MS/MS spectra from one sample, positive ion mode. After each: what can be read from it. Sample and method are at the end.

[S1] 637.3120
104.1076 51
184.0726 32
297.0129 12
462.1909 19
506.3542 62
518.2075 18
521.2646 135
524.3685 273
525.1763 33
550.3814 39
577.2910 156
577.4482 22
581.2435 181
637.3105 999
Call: Neutral losses: C2H4O2 to 577.2910. By mass alone: 104.1076 C5H14NO+. No confident formula. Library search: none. Observed at 143 s.

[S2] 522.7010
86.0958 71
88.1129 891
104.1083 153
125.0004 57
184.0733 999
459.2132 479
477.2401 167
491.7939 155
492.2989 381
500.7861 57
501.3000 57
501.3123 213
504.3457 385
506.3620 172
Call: By mass alone: 88.1129 C5H14N+, 86.0958 C5H12N+. No confident formula. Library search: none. Observed at 145 s.

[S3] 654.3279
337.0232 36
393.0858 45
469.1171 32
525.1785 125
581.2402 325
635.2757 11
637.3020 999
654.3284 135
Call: Ion formula probably C33H54NO8P2+. Observed at 151 s.

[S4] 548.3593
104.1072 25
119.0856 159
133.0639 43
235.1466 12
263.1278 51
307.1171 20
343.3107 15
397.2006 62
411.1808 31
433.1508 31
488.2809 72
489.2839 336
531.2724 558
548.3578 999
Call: Ion formula probably C26H54NNaO7P+. What was isolated is the M+2 isotope of that ion. Observed at 148 s.

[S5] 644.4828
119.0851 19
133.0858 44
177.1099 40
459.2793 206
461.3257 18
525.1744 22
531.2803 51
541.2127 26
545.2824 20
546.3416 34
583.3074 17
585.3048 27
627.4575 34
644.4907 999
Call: Neutral losses: NH3 to 627.4575. By mass alone: 119.0851 C9H11+. No confident formula. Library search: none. Observed at 153 s.

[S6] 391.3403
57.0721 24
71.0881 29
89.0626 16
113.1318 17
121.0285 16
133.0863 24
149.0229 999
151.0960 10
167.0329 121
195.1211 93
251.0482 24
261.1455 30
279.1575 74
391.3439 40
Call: The ion is C22H47O5+. This ion alone may not settle the call. Observed at 155 s.

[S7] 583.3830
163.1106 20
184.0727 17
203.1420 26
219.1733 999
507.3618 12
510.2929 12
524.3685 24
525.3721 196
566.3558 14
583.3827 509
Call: Ion formula probably C33H51N4O5+. Estimated probability 0.57. Observed at 149 s.
Structure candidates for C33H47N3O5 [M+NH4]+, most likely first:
  CC(C)(C)c1cc(Cn2c(=O)[nH]c(=O)n(Cc3cc(C(C)(C)C)c(O)c(C(C)(C)C)c3)c2=O)cc(C(C)(C)C)c1O 46%
  other 54%
Assigned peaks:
  583.3827 C33H51N4O5+ precursor
  525.3721 C32H49N2O4+ (loss of CH2N2O)

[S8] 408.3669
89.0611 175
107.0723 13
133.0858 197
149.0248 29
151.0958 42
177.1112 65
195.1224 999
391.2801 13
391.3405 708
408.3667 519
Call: [M+NH4]+ of C22H46O5; a weak lead is 2-[2-[2-(2-tetradecoxyethoxy)ethoxy]ethoxy]ethanol, CCCCCCCCCCCCCCOCCOCCOCCOCCO or something close to it. Class: Organooxygen compounds. Estimated probability 0.51. Observed at 155 s.
Structure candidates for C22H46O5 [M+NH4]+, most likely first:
  2-[2-[2-(2-tetradecoxyethoxy)ethoxy]ethoxy]ethanol, CCCCCCCCCCCCCCOCCOCCOCCOCCO 51%
  other 49%
Assigned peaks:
  408.3667 C22H50NO5+ precursor
  391.3405 C22H47O5+ (loss of NH3)
  195.1224 C8H19O5+
  151.0958 C6H15O4+

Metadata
Species: Rattus norvegicus
Sample: strain: high responder to training (HRT); sex: Female; material: plasma; method: RP LC-QTOF; time: 106 week of age; treatment: untrained control
Study: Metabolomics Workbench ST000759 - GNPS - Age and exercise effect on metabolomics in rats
Tags: Metabolomics Workbench, ST000759, MS analysis
Accession: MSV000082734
